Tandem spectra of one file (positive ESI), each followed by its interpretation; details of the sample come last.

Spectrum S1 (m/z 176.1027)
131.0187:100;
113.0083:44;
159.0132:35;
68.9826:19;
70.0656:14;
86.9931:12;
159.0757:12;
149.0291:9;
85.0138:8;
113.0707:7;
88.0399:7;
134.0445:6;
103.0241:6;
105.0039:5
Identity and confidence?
The ion is C6H14N3O3+. Another ion of the same compound would help confirm this. Much of the strong signal is not assigned to this ion. The spectrum may be mixed. Eluted at 44 s. CE 40.

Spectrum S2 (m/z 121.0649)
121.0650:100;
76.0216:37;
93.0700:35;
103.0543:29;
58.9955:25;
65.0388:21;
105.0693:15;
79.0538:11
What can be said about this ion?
The ion is C8H9O+. The spectrum may be mixed. Eluted at 44 s. CE 40.
Peaks:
65.0388 C5H5+ (loss of C3H4O)
79.0538 C6H7+ (loss of C2H2O)
93.0700 C7H9+ (loss of CO)
103.0543 C8H7+ (loss of H2O)
121.0650 C8H9O+ precursor

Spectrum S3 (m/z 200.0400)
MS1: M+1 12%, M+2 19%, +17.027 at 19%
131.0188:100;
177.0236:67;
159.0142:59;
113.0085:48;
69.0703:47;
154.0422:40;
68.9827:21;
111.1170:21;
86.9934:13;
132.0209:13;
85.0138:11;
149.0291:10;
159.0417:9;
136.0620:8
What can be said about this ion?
Fragments with one fitting formula: 69.0703 C5H9+. Eluted at 43 s. CE 40.

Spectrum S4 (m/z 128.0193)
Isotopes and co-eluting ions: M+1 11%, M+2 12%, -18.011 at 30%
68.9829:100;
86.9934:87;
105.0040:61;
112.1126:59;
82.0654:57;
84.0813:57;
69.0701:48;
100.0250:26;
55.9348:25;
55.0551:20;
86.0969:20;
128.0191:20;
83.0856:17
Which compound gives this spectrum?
Likely magnesium adduct ion: MgC3H6NO3+. Eluted at 44 s. CE 40.

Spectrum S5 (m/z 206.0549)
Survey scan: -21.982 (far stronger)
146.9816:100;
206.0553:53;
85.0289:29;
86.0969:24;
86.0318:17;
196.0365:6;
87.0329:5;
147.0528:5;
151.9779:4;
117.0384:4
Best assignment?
[M+Na]+ of C5H14NO4P; best candidate, uncertain: Phosphocholine, C[N+](C)(C)CCOP(=O)([O-])O. Eluted at 42 s. CE 40.
Candidates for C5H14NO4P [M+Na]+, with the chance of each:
Phosphocholine, C[N+](C)(C)CCOP(=O)([O-])O: 65%
other: 35%
Peaks:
86.0969 C5H12N+ (loss of H2NaO4P)
146.9816 C2H5NaO4P+ (loss of C3H9N)
206.0553 C5H14NNaO4P+ precursor

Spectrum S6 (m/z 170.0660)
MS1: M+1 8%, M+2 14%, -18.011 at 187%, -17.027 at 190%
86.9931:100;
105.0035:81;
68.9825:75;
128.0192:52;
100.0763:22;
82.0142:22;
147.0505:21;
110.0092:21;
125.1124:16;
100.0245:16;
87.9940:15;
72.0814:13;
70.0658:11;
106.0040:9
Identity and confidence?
Likely magnesium adduct ion: MgC6H12NO3+. Eluted at 44 s. CE 40.

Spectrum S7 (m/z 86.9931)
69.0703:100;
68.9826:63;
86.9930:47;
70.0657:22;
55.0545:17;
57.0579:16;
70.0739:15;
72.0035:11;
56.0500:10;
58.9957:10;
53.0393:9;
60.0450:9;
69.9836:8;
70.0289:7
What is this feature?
Mass differences fit H2O to 68.9826. The spectrum may be mixed. Eluted at 42 s. CE 40.

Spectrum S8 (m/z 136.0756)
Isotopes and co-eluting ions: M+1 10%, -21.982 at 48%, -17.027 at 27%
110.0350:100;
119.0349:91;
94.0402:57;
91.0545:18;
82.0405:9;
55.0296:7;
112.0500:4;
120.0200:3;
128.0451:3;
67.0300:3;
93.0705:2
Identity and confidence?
The ion is C8H10NO+. A better scan would help confirm this. Much of the strong signal is not assigned to this ion. Eluted at 44 s. CE 40.

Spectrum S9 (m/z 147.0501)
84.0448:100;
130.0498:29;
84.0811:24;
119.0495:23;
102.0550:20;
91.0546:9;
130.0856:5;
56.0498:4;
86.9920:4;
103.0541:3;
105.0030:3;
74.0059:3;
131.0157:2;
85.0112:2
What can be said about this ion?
Not annotated. The spectrum may be mixed. Eluted at 42 s. CE 40.

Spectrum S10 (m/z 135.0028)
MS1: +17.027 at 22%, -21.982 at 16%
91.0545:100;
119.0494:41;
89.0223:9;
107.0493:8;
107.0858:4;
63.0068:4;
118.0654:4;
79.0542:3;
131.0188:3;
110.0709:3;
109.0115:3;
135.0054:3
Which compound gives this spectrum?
No confident match or formula. Eluted at 42 s. CE 40.

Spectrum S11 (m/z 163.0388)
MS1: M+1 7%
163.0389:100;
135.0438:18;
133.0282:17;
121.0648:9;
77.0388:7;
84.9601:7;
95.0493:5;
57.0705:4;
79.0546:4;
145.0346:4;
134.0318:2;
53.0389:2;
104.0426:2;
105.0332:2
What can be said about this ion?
Likely formula C9H6O3 ([M+H]+, ion C9H7O3+). Eluted at 44 s. CE 40.
Candidates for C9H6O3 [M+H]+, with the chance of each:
4-Methylphthalic anhydride, Cc1ccc2c(c1)C(=O)OC2=O: 22%
cyclopenta[b]pyran-5-yl formate, O=COc1ccc2occcc1-2: 6%
3-Methylphthalic anhydride, Cc1cccc2c1C(=O)OC2=O: 5%
other: 67%
Peaks:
77.0388 C6H5+ (loss of C3H2O3)
79.0546 C6H7+ (loss of C3O3)
105.0332 C7H5O+ (loss of C2H2O2)
133.0282 C8H5O2+ (loss of CH2O)
135.0438 C8H7O2+ (loss of CO)
163.0389 C9H7O3+ precursor

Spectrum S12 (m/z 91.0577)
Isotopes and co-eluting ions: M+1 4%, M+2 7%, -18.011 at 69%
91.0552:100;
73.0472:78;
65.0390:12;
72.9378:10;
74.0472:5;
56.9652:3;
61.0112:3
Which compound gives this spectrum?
Likely siloxane background ion. Eluted at 44 s. CE 40.

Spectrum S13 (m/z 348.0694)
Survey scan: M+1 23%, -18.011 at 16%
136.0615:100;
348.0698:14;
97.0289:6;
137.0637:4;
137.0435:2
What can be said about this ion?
Likely adenosine 5'-monophosphate, Nc1ncnc2c1ncn2C1OC(COP(=O)(O)O)C(O)C1O (C10H14N5O7P, [M+H]+). Eluted at 43 s. CE 40.
Candidates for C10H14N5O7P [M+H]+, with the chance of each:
adenosine 5'-monophosphate, Nc1ncnc2c1ncn2C1OC(COP(=O)(O)O)C(O)C1O: 79%
2'-Adenylic acid, Nc1ncnc2c1ncn2C1OC(CO)C(O)C1OP(=O)(O)O: 5%
3'-AMP, Nc1ncnc2c1ncn2C1OC(CO)C(OP(=O)(O)O)C1O: 4%
7-(5-O-phosphono-ribofuranosyl)-7H-purin-2-amine, N=c1nc2ncn(C3OC(COP(=O)(O)O)C(O)C3O)c2c[nH]1: 3%
other: 9%
Peaks:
97.0289 C5H5O2+
348.0698 C10H15N5O7P+ precursor

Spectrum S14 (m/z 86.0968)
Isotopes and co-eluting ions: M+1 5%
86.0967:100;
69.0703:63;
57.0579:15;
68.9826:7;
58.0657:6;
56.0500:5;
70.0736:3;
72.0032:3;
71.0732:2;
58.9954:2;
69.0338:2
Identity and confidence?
Mass differences fit NH3 to 69.0703. Fragments with one fitting formula: 69.0703 C5H9+, 58.0657 C3H8N+, 56.0500 C3H6N+. Eluted at 44 s. CE 40.

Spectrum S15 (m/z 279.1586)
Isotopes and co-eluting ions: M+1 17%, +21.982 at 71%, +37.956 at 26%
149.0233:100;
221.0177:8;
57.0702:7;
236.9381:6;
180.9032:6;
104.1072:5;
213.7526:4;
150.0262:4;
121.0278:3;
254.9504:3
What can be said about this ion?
[M+H]+ of C16H22O4; a weak lead is Dibutyl phthalate, CCCCOC(=O)c1ccccc1C(=O)OCCCC or something close to it. The call may need more than this one scan. Eluted at 43 s. CE 40.
Candidates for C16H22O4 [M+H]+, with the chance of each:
Dibutyl phthalate, CCCCOC(=O)c1ccccc1C(=O)OCCCC: 55%
Diisobutyl phthalate, CC(C)COC(=O)c1ccccc1C(=O)OCC(C)C: 5%
other: 40%
Peaks:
57.0702 C4H9+
149.0233 C8H5O3+ (loss of C8H18O)

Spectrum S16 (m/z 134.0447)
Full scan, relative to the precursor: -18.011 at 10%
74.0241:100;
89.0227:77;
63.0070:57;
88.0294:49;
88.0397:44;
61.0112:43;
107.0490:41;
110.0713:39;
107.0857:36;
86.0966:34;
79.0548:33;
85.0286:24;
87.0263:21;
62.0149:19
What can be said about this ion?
Likely Aspartic acid, NC(CC(=O)O)C(=O)O (C4H7NO4, [M+H]+). Eluted at 43 s. CE 40.

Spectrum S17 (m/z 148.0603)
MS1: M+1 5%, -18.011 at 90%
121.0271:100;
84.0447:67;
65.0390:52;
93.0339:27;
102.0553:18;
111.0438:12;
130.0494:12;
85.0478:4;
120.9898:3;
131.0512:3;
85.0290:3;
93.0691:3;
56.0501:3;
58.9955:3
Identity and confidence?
The ion is C5H10NO4+. Eluted at 43 s. CE 40.

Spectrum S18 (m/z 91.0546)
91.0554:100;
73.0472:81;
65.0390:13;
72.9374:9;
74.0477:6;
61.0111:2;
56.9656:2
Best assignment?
Likely siloxane background ion. The spectrum may be mixed. Eluted at 43 s. CE 40.

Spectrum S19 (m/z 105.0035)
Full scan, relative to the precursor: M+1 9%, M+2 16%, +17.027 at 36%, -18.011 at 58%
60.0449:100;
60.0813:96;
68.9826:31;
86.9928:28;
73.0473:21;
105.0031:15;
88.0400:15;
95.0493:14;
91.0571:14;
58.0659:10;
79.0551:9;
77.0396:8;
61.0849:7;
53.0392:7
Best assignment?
Mass differences fit H2O to 86.9928, 2 H2O to 68.9826. Eluted at 43 s. CE 40.

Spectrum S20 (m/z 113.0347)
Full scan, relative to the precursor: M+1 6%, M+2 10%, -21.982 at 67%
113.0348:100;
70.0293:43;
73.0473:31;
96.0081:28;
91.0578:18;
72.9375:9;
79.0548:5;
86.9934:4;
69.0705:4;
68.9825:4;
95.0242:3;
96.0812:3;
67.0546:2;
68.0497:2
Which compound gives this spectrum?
Likely Uracil, O=c1cc[nH]c(=O)[nH]1 (C4H4N2O2, [M+H]+). Eluted at 43 s. CE 40.

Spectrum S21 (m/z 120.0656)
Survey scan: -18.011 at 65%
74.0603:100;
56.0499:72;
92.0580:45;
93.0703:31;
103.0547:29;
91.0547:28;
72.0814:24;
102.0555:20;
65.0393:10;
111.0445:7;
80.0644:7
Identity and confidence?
Likely threonine, CC(O)C(N)C(=O)O (C4H9NO3, [M+H]+). Class: Carboxylic acids and derivatives. Eluted at 43 s. CE 40.
Candidates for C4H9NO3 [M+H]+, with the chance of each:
threonine, CC(O)C(N)C(=O)O: 77%
Homoserine, NC(CCO)C(=O)O: 5%
other: 18%
Peaks:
56.0499 C3H6N+ (loss of CH2O2 + H2O)
74.0603 C3H8NO+ (loss of CH2O2)
102.0555 C4H8NO2+ (loss of H2O)

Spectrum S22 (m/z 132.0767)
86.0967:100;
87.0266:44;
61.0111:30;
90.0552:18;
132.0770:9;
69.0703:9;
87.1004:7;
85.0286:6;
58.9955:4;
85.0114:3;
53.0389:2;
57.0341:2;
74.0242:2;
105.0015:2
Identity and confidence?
The ion is C4H10N3O2+. A better scan would help confirm this. Much of the strong signal is not assigned to this ion. The spectrum may be mixed. Eluted at 44 s. CE 40.

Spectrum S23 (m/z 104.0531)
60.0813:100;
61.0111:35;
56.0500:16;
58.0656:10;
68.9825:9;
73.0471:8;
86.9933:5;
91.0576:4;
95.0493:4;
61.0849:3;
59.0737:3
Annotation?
Tentative composition C4H10NS+. May be an in-source fragment. The spectrum may be mixed. Eluted at 42 s. CE 40.
Peaks:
56.0500 C3H6N+ (loss of CH4S)
58.0656 C3H8N+ (loss of CH2S)
60.0813 C3H10N+ (loss of CS)
61.0111 C2H5S+ (loss of C2H5N)

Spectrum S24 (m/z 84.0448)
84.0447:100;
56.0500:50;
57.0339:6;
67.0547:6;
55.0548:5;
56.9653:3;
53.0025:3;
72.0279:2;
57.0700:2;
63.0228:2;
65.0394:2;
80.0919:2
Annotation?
Mass differences fit CO to 56.0500. Fragments with one fitting formula: 57.0339 C3H5O+, 56.0500 C3H6N+. The spectrum may be mixed. Eluted at 45 s. CE 40.

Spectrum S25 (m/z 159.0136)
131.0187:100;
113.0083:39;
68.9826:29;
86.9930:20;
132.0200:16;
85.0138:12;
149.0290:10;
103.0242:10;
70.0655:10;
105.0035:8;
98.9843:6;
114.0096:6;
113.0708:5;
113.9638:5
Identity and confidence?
Mass differences fit CO to 131.0187, CH2O2 to 113.0083. The spectrum may be mixed. Eluted at 44 s. CE 40.

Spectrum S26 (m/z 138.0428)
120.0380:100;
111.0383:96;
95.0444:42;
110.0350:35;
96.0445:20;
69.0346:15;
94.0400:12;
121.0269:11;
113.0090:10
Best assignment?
Fragments with one fitting formula: 110.0350 C4H4N3O+, 96.0445 C5H6NO+, 94.0400 C4H4N3+. The spectrum may be mixed. Eluted at 43 s. CE 40.

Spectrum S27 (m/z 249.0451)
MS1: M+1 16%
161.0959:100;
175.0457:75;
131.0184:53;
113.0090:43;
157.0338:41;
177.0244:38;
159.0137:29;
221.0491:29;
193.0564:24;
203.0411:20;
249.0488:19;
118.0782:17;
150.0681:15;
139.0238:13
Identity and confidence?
Mass differences fit CH2O2 to 203.0411, C2H2O3 to 175.0457. Eluted at 44 s. CE 40.

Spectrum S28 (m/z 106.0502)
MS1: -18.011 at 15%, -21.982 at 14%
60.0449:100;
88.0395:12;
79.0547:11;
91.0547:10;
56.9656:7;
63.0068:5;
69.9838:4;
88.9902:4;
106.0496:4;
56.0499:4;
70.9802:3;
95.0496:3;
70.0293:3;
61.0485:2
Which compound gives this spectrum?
Likely SERINE, NC(CO)C(=O)O (C3H7NO3, [M+H]+). Class: Carboxylic acids and derivatives. Eluted at 42 s. CE 40.
Candidates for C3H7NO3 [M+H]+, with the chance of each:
SERINE, NC(CO)C(=O)O: 86%
other: 14%
Peaks:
60.0449 C2H6NO+ (loss of CH2O2)
63.0068 CH3O3+ (loss of C2H5N)
88.0395 C3H6NO2+ (loss of H2O)
106.0496 C3H8NO3+ precursor

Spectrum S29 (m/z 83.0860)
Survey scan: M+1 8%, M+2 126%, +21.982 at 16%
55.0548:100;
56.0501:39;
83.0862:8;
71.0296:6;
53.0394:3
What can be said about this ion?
Mass differences fit C2H4 to 55.0548. Fragments with one fitting formula: 55.0548 C4H7+. Eluted at 42 s. CE 40.

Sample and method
Organism: Homo sapiens
MS platform: Thermo Q Exactive HF-X Orbitrap
Sample: genotype: ESRP1 knockdown (shRNA); material: gastric cancer cells; method: positive ion mode; strain: SNU-668 Erastin-resistant; treatment: Knockout; chromatography: Reversed phase; ACQUITY UPLC HSS T3 (100 x 2.1 mm, 1.8 µm)
Study: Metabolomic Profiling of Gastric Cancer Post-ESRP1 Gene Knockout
